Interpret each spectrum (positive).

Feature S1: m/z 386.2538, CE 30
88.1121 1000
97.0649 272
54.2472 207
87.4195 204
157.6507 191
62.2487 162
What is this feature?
Ion formula probably C20H36NO6+. This ion alone may not settle the call. The spectrum may be mixed. Elutes at 13.6 min.

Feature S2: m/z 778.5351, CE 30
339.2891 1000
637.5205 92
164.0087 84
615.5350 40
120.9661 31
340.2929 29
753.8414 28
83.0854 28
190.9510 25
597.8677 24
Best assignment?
Ion formula probably C42H78NNaO8P+. The spectrum may be mixed. Elutes at 13.6 min.

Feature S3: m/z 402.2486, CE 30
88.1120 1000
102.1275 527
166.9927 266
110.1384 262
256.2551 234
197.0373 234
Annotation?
Ion formula probably C20H36NO7+. This ion alone may not settle the call. The spectrum may be mixed. Elutes at 13.6 min.

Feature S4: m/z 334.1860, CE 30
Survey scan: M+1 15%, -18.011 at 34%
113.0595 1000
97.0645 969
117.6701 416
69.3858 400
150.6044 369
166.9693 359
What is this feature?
Ion formula probably C15H28NO7+. This scan alone may not settle the call. Elutes at 13.6 min.

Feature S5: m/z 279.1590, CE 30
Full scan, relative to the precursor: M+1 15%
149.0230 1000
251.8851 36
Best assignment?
The ion is C16H23O4+. This scan alone may not settle the call. Elutes at 13.6 min.
Structure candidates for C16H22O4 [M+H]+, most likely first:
- Dibutyl phthalate, CCCCOC(=O)c1ccccc1C(=O)OCCCC 0.24
- Diisobutyl phthalate, CC(C)COC(=O)c1ccccc1C(=O)OCC(C)C 0.13
- other 0.63

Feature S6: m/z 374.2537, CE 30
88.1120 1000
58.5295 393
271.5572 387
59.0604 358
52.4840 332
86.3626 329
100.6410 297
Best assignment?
Ion formula probably C19H36NO6+. This scan alone may not settle the call. Much of the strong signal is not assigned to this ion. The spectrum may be mixed. Elutes at 13.6 min.

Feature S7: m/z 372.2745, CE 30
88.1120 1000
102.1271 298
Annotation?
Main product ions: 102.1271 C6H16N+, 88.1120 C5H14N+. Ion formula probably C20H38NO5+. The spectrum may be mixed. Elutes at 13.6 min.

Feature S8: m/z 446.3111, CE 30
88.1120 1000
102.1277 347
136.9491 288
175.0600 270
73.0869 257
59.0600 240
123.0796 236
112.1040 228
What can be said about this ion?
Formula candidates: C23H44NO7+, score 0.54. If C23H44NO7+: main product ions: 175.0600 C7H11O5+, 123.0796 C8H11O+, 102.1277 C6H16N+, 88.1120 C5H14N+. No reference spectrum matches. The spectrum may be mixed. Elutes at 13.6 min.

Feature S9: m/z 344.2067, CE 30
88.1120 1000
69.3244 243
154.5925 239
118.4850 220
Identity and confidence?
Ion formula probably C17H30NO6+. This ion alone may not settle the call. The spectrum may be mixed. Elutes at 13.6 min.

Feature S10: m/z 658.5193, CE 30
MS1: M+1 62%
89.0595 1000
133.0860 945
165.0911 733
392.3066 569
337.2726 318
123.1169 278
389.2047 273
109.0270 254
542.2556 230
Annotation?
Small ions: 165.0911 C10H13O2+, 133.0860 C6H13O3+, 89.0595 C4H9O2+. Formula: undetermined. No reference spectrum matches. Elutes at 13.6 min.

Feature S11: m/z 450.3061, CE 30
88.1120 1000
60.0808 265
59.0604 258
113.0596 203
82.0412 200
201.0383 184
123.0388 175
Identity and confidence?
Small ions: 88.1120 C5H14N+, 60.0808 C3H10N+, 59.0604 C2H7N2+. Formula: undetermined. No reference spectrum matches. The spectrum may be mixed. Elutes at 13.6 min.

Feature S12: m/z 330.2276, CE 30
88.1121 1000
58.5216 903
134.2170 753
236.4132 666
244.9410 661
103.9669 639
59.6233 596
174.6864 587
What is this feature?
Ion formula probably C17H32NO5+. This scan alone may not settle the call. Much of the strong signal is not assigned to this ion. The spectrum may be mixed. Elutes at 13.6 min.

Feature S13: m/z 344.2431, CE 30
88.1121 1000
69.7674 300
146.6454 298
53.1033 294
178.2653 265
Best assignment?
Ion formula probably C18H34NO5+. This scan alone may not settle the call. Much of the strong signal is not assigned to this ion. The spectrum may be mixed. Elutes at 13.6 min.

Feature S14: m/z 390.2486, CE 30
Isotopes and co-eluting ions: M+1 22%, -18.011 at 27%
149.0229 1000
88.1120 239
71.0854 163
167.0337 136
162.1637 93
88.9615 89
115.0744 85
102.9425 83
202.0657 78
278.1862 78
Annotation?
Small ions: 88.1120 C5H14N+, 71.0854 C5H11+. Formula: undetermined. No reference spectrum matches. Elutes at 13.6 min.

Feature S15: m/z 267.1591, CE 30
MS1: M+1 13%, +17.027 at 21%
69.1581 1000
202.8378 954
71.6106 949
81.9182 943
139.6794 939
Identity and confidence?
Ion formula probably C15H23O4+. This scan alone may not settle the call. Much of the strong signal is not assigned to this ion. Elutes at 13.6 min.

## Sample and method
Source: Caenorhabditis elegans
Instrument: Thermo Orbitrap ID-X Tribrid
Sample: medium: NGM plates with OP50, 51 mM NaCl; material: whole worms (day 1 adults); method: positive mode lipidomics, C18; time: day 1 adult; genotype: osm-8(dr170) mutant; chromatography: Reversed phase; Thermo Accucore Vanquish C18+ UHPLC (100 x 2.1mm, 1.5um)
Dataset: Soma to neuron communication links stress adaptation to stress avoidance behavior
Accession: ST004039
